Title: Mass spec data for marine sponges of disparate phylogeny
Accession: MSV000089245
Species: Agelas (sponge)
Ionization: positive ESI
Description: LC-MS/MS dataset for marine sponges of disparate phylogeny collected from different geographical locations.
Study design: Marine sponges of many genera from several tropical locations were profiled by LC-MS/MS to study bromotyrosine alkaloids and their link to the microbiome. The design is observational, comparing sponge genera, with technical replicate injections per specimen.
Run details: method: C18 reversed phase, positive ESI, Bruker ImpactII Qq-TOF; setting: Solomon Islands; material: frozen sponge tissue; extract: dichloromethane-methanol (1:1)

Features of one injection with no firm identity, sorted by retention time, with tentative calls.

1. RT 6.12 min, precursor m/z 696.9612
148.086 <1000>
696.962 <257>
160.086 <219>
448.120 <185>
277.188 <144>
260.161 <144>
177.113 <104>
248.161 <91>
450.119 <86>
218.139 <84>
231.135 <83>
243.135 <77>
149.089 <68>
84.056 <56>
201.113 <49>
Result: Ion C22H24Br3N10O2+, likely [M+H]+ of C22H23Br3N10O2; structure open. Confidence 0.76.
Peak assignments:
- 696.962: C22H24Br3N10O2+ precursor
- 277.188: C12H21N8+
- 260.161: C12H18N7+
- 248.161: C11H18N7+
- 243.135: C12H15N6+
- 231.135: C11H15N6+
- 218.139: C11H16N5+
- 201.113: C11H13N4+
- 160.086: C9H10N3+
- 148.086: C8H10N3+
- 84.056: C3H6N3+
Chance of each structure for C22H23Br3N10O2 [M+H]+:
- bromoageliferin, N=c1[nH]cc(C2c3[nH]c(=N)[nH]c3CC(CNC(=O)c3cc(Br)c[nH]3)C2CNC(=O)c2cc(Br)c(Br)[nH]2)[nH]1 (40%)
- N=c1[nH]cc(C2C(CNC(=O)c3cc(Br)c[nH]3)C(CNC(=O)c3cc(Br)c(Br)[nH]3)C2c2c[nH]c(=N)[nH]2)[nH]1 (8%)
- N=c1[nH]cc(C2c3[nH]c(=N)[nH]c3CC(CNC(=O)c3cc(Br)c(Br)[nH]3)C2CNC(=O)c2cc(Br)c[nH]2)[nH]1 (in silico) (5%)
- none of these (47%)

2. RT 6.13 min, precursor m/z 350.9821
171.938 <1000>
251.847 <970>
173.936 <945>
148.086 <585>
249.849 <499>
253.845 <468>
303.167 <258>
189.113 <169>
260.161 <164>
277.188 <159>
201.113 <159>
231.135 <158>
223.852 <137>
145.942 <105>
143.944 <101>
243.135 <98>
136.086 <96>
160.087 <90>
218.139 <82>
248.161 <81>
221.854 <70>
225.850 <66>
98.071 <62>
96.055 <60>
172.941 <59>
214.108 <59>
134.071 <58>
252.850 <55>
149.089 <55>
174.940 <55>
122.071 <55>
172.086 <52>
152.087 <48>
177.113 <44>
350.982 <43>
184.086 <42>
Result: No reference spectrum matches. Formula: undetermined. Low-mass fragments fit 148.086 C8H10N3+, 136.086 C7H10N3+, 134.071 C7H8N3+, 122.071 C6H8N3+, 98.071 C4H8N3+, 96.055 C4H6N3+.

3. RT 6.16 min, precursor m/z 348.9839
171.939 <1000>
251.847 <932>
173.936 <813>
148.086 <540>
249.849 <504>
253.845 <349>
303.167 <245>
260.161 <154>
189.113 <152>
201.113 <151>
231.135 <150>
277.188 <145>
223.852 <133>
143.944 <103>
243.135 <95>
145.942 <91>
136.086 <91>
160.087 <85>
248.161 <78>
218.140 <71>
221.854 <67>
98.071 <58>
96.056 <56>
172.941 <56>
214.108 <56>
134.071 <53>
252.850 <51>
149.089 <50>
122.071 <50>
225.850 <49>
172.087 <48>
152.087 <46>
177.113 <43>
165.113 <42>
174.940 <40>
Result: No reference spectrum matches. Formula: undetermined. Low-mass fragments fit 148.086 C8H10N3+, 136.086 C7H10N3+, 134.071 C7H8N3+, 98.071 C4H8N3+, 96.056 C4H6N3+.

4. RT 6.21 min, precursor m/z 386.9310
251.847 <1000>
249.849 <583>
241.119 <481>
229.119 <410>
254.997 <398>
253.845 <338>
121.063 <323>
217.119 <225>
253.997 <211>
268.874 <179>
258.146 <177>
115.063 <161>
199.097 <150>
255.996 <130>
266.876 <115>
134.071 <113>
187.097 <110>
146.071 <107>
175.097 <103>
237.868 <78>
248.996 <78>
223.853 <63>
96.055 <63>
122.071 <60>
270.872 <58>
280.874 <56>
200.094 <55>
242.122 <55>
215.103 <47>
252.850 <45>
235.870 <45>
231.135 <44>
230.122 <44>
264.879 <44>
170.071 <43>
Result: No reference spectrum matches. Formula: undetermined. Low-mass fragments fit 146.071 C8H8N3+, 134.071 C7H8N3+, 122.071 C6H8N3+, 96.055 C4H6N3+.

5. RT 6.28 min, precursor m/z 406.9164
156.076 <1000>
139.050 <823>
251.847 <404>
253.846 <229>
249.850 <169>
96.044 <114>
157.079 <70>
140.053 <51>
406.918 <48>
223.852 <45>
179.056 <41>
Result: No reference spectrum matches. Formula: undetermined. Low-mass fragments fit 156.076 C6H10N3O2+, 139.050 C6H7N2O2+, 96.044 C5H6NO+.

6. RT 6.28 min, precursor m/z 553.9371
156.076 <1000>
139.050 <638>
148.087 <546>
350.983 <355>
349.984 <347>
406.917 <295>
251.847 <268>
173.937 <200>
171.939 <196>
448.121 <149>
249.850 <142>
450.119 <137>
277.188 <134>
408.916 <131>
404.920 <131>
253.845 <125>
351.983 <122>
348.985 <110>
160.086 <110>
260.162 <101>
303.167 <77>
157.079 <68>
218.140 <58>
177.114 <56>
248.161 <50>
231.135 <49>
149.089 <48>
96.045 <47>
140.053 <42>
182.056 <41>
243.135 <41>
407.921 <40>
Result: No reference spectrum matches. Formula: undetermined. Low-mass fragments fit 160.086 C9H10N3+, 156.076 C6H10N3O2+, 148.087 C8H10N3+, 139.050 C6H7N2O2+.

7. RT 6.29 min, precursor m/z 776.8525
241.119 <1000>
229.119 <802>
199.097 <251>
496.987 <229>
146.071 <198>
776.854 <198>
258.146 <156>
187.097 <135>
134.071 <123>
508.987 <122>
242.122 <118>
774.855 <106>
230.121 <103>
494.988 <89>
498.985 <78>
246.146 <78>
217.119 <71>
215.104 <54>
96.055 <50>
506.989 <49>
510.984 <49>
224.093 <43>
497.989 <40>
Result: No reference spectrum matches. Formula: undetermined. Low-mass fragments fit 146.071 C8H8N3+, 134.071 C7H8N3+.

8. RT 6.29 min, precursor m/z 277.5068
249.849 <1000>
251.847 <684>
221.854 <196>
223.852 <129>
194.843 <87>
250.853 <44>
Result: Reads as inorganic or metal-containing ion. Confidence 0.65.

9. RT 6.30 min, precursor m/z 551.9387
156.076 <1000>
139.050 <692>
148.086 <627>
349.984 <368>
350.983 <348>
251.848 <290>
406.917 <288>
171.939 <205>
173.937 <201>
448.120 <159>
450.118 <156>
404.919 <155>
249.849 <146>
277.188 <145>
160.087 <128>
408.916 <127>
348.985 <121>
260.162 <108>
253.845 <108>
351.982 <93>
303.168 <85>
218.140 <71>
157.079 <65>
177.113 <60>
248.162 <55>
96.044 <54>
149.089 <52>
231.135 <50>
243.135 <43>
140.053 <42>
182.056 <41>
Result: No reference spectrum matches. Formula: undetermined. Low-mass fragments fit 160.087 C9H10N3+, 156.076 C6H10N3O2+, 148.086 C8H10N3+, 139.050 C6H7N2O2+.

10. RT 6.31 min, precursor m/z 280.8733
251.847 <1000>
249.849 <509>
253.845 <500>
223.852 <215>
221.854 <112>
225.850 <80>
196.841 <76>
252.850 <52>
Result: Reads as inorganic or metal-containing ion. Confidence 0.80.

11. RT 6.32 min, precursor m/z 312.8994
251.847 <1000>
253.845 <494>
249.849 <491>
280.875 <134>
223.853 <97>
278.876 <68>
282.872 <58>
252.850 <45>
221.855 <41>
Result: Reads as inorganic or metal-containing ion. Confidence 0.65.

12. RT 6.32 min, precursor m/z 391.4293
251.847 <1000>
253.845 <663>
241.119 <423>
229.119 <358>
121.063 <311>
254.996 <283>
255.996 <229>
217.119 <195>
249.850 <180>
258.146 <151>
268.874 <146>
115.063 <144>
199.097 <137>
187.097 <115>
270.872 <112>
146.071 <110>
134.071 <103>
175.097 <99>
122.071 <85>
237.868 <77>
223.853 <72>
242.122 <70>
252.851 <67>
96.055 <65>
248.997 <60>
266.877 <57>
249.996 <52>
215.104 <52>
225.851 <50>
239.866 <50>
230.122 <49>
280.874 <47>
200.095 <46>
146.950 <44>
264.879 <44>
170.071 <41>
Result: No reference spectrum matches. Formula: undetermined. Low-mass fragments fit 146.071 C8H8N3+, 134.071 C7H8N3+, 122.071 C6H8N3+, 96.055 C4H6N3+.

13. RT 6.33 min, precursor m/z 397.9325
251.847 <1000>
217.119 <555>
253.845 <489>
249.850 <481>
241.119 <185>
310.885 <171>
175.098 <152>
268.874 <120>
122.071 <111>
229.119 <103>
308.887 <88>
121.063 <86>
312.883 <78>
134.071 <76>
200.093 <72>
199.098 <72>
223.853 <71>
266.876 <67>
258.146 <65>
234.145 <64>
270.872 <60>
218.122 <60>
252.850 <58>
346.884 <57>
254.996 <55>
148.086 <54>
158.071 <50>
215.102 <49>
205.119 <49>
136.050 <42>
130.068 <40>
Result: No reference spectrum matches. Formula: undetermined. Low-mass fragments fit 158.071 C9H8N3+, 148.086 C8H10N3+, 134.071 C7H8N3+, 122.071 C6H8N3+.

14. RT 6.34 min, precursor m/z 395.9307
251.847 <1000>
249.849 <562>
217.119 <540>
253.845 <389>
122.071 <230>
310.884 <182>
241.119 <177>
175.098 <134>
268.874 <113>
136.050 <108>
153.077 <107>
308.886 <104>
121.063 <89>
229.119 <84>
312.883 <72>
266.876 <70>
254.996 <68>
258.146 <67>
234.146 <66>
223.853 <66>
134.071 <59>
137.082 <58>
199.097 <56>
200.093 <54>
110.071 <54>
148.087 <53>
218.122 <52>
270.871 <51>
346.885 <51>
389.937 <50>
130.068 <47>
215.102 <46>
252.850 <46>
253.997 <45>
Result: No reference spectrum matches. Formula: undetermined. Low-mass fragments fit 148.087 C8H10N3+, 134.071 C7H8N3+, 122.071 C6H8N3+, 110.071 C5H8N3+.

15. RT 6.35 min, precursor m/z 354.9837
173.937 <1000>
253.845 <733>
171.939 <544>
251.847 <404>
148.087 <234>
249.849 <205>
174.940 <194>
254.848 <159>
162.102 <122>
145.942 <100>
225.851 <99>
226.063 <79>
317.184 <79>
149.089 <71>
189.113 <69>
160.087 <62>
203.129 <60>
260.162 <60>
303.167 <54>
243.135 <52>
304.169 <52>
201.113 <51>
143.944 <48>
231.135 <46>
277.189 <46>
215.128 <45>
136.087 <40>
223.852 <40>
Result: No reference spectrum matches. Formula: undetermined. Low-mass fragments fit 148.087 C8H10N3+.

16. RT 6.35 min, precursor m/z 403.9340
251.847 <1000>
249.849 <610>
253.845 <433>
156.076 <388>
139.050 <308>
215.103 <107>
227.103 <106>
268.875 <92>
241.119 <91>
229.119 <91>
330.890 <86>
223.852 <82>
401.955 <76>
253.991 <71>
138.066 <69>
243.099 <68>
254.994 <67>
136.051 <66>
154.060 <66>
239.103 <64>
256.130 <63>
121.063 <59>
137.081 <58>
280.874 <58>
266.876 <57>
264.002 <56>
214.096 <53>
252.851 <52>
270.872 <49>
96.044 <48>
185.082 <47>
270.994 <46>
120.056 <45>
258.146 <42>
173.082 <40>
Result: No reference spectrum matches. Formula: undetermined. Low-mass fragments fit 156.076 C6H10N3O2+, 154.060 C6H8N3O2+, 139.050 C6H7N2O2+, 138.066 C6H8N3O+.
